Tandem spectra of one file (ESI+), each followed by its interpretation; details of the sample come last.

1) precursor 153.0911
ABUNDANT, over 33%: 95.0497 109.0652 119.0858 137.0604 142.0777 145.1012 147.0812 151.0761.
C9H13O2+; most likely C9H12O2 as [M+H]+. No structure assigned.

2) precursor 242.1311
ABUNDANT, over 33%: 119.0858 [C9H11+] 168.0581 [C9H11ClN+] 186.0678 [C9H13ClNO+]. LESS ABUNDANT, 8 to 33%: 93.0704 [C7H9+] 107.0860 [C8H11+] 109.0652 [C7H9O+] 123.0807 [C8H11O+] 131.0860 [C10H11+] 133.0977 135.0810 [C9H11O+] 145.1012 [C11H13+] 147.0812 149.0956 170.0551.
Tentatively threo-Dihydrobupropion, CC(NC(C)(C)C)C(O)c1cccc(Cl)c1 (C13H20ClNO, [M+H]+).
Candidates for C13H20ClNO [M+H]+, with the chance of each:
58% threo-Dihydrobupropion, CC(NC(C)(C)C)C(O)c1cccc(Cl)c1
42% none of these

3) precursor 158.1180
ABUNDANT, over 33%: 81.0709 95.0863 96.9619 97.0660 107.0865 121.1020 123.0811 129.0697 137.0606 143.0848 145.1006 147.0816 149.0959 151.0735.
The ion is C8H16NO2+. Some main peaks are unassigned, so the spectrum may be mixed.

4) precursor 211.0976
ABUNDANT, over 33%: 91.0550 [C7H7+]. LESS ABUNDANT, 8 to 33%: 92.0583 159.0827. LOW ABUNDANCE, up to 8%: 105.0342 107.0858 [C8H11+] 109.0652 119.0860 [C9H11+] 135.0812 145.1012 157.1006 161.0959 173.0959 175.0758 195.0722.
C11H15O4+; most likely C11H14O4 as [M+H]+. No structure assigned.
Candidates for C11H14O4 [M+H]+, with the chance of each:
47% Dimethyl carbate, COC(=O)C1C2C=CC(C2)C1C(=O)OC
53% none of these

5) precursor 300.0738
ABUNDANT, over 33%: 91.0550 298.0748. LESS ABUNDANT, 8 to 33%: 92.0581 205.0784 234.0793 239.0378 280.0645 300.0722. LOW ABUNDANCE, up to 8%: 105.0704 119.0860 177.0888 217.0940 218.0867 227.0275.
Small ions: 119.0860 C9H11+, 91.0550 C7H7+. Often a marker: 91.0550 (benzyl or tropylium); isomers are possible.

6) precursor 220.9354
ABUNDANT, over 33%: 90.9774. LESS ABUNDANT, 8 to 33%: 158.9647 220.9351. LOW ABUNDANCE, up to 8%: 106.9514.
Likely inorganic or metal-containing ion.

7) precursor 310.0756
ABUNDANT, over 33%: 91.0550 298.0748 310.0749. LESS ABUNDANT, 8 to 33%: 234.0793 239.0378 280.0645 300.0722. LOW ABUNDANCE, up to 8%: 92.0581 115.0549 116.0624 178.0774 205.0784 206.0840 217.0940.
Precursor loses CH2O to 280.0645. Small ions: 115.0549 C9H7+, 91.0550 C7H7+. Often a marker: 91.0550 (benzyl or tropylium); isomers are possible.

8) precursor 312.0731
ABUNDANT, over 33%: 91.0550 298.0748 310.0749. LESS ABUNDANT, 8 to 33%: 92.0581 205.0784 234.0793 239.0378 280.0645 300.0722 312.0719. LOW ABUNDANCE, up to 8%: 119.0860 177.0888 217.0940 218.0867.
Small ions: 119.0860 C9H11+, 91.0550 C7H7+. Often a marker: 91.0550 (benzyl or tropylium); isomers are possible.

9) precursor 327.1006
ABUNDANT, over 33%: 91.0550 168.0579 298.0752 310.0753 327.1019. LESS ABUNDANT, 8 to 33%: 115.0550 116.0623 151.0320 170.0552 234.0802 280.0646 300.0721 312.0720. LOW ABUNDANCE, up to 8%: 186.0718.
Precursor loses NH3 to 310.0753. Tentative formulas, best first: C14H19N2O5S+, score 0.58. Under C14H19N2O5S+: main product ions: 310.0753 C14H16NO5S+, 298.0752 C13H16NO5S+, 280.0646 C13H14NO4S+, 234.0802 C9H16NO4S+, 151.0320 C7H7N2S+, 115.0550 C9H7+, 91.0550 C7H7+.

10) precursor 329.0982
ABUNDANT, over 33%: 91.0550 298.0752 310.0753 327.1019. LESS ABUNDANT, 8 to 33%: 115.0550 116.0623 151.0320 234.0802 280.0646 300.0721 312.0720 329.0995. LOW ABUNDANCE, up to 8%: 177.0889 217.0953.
Precursor loses NH3 to 312.0720. Small ions: 115.0550 C9H7+, 91.0550 C7H7+. Often a marker: 91.0550 (benzyl or tropylium); isomers are possible.

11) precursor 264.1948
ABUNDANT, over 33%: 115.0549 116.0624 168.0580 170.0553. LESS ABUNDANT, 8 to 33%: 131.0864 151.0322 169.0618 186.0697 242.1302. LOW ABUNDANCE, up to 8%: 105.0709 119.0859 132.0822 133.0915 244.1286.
Small ions: 131.0864 C10H11+, 119.0859 C9H11+.

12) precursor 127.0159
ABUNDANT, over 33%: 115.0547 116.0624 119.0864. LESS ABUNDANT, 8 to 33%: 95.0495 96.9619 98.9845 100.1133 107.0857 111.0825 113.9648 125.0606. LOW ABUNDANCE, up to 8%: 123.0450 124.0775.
The ion is C2H8O4P+. Some main peaks are unassigned, so the spectrum may be mixed.

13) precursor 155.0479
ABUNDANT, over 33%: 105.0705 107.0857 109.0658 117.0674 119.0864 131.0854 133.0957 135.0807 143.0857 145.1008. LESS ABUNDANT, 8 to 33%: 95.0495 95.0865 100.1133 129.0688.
Unknown.

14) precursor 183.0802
ABUNDANT, over 33%: 115.0547 [C9H7+] 116.0624 [C9H8+•] 168.0582 [C12H8O+•] 170.0554. LESS ABUNDANT, 8 to 33%: 105.0705 107.0857 119.0864 131.0854 163.0763 169.0621. LOW ABUNDANCE, up to 8%: 109.0658 133.0957 135.0807 145.1008.
Best ion formula, uncertain: C13H11O+.
Candidates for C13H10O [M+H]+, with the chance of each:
14% 2-Methyldibenzofuran, Cc1ccc2oc3ccccc3c2c1
86% none of these

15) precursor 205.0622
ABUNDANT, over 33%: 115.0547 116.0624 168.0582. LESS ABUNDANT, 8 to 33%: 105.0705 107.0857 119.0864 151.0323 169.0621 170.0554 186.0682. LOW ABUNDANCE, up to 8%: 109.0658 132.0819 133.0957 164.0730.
Small ions: 115.0547 C9H7+, 109.0658 C7H9O+, 107.0857 C8H11+, 105.0705 C8H9+.

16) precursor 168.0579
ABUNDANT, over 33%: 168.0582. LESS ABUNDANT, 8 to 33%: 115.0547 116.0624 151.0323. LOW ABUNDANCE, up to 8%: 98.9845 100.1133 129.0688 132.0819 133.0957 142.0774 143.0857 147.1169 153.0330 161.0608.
C9H11ClN+; most likely C9H10ClN as [M+H]+. No structure assigned.

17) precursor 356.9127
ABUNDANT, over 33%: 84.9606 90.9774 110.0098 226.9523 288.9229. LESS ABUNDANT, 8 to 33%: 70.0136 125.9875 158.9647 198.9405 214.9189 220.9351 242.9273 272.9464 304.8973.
Likely inorganic or metal-containing ion.

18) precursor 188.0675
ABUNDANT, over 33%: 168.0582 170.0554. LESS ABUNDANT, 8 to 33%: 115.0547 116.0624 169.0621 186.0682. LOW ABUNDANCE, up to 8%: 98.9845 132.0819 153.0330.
Small ions: 132.0819 C9H10N+, 115.0547 C9H7+.

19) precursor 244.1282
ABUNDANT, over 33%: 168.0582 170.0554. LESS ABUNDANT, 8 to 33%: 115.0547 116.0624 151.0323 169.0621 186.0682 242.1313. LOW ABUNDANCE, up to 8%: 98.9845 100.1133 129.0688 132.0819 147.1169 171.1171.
No confident match or formula.

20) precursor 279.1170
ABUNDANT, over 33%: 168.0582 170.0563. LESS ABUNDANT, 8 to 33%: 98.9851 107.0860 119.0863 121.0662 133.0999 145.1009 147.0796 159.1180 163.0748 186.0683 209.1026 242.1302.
Small ions: 170.0563 C6H8N3O3+, 159.1180 C12H15+, 145.1009 C11H13+, 121.0662 C8H9O+, 119.0863 C9H11+, 107.0860 C8H11+.

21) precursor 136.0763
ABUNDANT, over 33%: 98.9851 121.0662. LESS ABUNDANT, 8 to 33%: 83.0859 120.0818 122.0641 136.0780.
Best ion formula, uncertain: C8H10NO+.

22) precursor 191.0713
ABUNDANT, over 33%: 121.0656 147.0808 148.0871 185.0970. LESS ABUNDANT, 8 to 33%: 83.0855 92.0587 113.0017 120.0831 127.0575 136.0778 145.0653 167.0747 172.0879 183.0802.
Precursor loses CO2 to 147.0808, CH2O2 to 145.0653. Small ions: 121.0656 C8H9O+.

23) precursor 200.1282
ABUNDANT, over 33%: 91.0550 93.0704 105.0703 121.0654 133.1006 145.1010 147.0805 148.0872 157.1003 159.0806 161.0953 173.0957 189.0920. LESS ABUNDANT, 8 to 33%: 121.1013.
The ion is C10H18NO3+.

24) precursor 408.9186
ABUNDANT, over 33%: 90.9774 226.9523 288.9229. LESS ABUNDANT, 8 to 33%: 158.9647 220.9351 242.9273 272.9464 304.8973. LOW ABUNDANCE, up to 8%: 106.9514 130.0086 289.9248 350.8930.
Likely inorganic or metal-containing ion.

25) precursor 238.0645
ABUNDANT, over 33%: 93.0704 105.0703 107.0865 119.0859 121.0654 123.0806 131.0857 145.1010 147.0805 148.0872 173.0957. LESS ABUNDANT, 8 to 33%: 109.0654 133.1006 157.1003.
Small ions: 148.0872 C8H10N3+, 145.1010 C11H13+, 131.0857 C10H11+, 121.0654 C8H9O+, 119.0859 C9H11+, 109.0654 C7H9O+, 107.0865 C8H11+, 105.0703 C8H9+, 93.0704 C7H9+. Tentative formulas, best first: C10H12N3O2S+, score 0.47.

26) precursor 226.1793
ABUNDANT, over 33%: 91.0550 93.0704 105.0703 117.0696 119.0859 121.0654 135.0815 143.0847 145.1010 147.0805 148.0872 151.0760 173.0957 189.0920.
Best ion formula, uncertain: C13H24NO2+. The call may need more than this one scan.

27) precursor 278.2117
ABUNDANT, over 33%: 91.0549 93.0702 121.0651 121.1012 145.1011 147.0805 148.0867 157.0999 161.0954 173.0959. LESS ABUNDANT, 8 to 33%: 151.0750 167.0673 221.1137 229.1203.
C17H28NO2+; most likely C17H27NO2 as [M+H]+. No structure assigned.

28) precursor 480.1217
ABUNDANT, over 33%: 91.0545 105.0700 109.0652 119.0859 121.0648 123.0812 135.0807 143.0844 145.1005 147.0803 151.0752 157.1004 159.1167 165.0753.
Small ions: 159.1167 C12H15+, 123.0812 C8H11O+, 119.0859 C9H11+, 105.0700 C8H9+, 91.0545 C7H7+. Often a marker: 91.0545 (benzyl or tropylium); isomers are possible.

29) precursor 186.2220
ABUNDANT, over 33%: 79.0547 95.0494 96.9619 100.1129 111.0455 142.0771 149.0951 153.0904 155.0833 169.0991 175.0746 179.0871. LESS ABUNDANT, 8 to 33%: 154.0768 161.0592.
Best ion formula, uncertain: C12H28N+. Some main peaks are unassigned, so the spectrum may be mixed.
